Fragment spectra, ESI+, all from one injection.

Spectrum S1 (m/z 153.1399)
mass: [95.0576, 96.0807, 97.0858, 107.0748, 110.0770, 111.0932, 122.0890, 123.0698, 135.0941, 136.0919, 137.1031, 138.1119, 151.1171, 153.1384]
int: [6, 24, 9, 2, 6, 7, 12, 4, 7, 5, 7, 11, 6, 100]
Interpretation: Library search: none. No confident formula. Precursor loses C3H6 to 111.0932. By mass alone: 96.0807 C6H10N+. RT 12.2 min.

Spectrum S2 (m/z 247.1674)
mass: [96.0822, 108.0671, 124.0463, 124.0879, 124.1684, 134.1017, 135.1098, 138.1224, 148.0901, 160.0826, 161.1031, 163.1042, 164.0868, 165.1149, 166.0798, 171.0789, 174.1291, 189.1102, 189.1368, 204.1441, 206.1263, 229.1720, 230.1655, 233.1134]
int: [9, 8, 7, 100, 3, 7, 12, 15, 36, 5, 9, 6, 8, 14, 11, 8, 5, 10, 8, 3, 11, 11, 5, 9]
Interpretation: Ion formula C12H19N6+; adduct and structure open. This scan alone may not settle the call. RT 12.3 min.
Assigned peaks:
m/z 124.0879 C6H10N3+

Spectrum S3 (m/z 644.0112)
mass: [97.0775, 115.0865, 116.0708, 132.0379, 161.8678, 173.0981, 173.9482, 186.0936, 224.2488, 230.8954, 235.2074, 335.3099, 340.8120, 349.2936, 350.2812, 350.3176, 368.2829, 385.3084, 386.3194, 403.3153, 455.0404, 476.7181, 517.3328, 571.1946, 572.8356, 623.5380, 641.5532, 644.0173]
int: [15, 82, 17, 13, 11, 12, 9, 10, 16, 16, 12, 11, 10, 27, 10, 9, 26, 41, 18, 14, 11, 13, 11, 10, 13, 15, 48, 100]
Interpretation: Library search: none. No confident formula. By mass alone: 116.0708 C5H10NO2+, 115.0865 C5H11N2O+. RT 12.5 min.

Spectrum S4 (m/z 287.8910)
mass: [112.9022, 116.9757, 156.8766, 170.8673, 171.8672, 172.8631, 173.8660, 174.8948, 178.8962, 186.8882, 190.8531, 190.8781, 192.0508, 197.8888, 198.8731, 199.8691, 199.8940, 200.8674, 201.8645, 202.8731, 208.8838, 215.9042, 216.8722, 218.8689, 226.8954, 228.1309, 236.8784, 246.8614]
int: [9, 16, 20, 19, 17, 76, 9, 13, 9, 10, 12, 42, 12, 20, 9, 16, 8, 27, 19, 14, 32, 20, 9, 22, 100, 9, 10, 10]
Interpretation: Best ion formula, uncertain: C4H5Cl2KNO5S+. This scan alone may not settle the call. RT 12.5 min.
Assigned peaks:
m/z 172.8631 Cl2KO2S+
m/z 202.8731 CH2Cl2KO3S+ loss of C3H3NO2
m/z 215.9042 C2H5Cl2KNO2S+ loss of C2O3
m/z 218.8689 CH2Cl2KO4S+ loss of C3H3NO
m/z 246.8614 C2H2Cl2KO5S+ loss of C2H3N

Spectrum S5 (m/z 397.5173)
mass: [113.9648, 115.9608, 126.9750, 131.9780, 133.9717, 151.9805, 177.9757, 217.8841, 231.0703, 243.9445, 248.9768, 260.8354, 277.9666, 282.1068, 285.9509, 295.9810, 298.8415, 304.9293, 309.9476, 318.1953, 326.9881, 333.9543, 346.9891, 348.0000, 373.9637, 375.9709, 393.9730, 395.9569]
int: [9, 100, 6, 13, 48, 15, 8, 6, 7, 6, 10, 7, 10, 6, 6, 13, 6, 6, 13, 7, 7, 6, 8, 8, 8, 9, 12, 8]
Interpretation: Reads as inorganic or metal-containing ion. This scan alone may not settle the call. RT 12.7 min.

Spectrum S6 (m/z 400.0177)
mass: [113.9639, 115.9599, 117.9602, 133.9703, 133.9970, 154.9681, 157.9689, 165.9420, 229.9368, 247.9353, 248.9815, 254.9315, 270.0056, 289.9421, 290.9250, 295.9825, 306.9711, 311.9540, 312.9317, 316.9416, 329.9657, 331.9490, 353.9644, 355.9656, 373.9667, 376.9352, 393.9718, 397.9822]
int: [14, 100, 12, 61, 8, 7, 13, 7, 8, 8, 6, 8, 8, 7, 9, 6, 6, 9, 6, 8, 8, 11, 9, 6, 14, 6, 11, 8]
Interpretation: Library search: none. No confident formula. RT 12.7 min.

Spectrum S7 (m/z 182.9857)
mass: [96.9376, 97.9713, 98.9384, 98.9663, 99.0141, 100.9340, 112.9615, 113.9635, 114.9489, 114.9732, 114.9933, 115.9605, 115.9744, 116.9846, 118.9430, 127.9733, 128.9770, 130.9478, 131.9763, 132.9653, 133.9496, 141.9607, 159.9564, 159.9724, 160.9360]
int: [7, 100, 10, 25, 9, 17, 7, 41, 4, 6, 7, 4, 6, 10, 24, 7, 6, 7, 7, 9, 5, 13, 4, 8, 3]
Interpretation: Reads as inorganic or metal-containing ion. RT 12.8 min.

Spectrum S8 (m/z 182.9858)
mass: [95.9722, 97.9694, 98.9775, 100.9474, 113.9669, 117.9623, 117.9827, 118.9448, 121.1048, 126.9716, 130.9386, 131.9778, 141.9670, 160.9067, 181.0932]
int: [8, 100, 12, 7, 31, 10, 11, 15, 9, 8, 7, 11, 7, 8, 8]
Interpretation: Reads as inorganic or metal-containing ion. This scan alone may not settle the call. RT 13.3 min.

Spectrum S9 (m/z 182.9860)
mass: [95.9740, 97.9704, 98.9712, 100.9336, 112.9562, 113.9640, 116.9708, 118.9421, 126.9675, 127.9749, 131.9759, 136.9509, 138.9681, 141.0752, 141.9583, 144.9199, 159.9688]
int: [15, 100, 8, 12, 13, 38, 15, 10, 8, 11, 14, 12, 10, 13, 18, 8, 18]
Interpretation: Reads as inorganic or metal-containing ion. RT 13.3 min.

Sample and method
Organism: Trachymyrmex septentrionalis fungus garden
Acquired on: maXis
Study design: Fungus gardens of the ant Trachymyrmex septentrionalis were extracted and profiled by LC-MS/MS for metabolomics. Samples are numbered fungus garden extracts with no explicit treatment groups, alongside methanol blanks and standard mixes.
This injection: method: C18 UHPLC, maXis Q-TOF ESI; extract: DCM:MeOH 2:1; material: fungus garden
Project: 20180213 NSF FGA metadata MassIVE
Tags: Fungus-growing Ants, Trachymyrmex septentrionalis
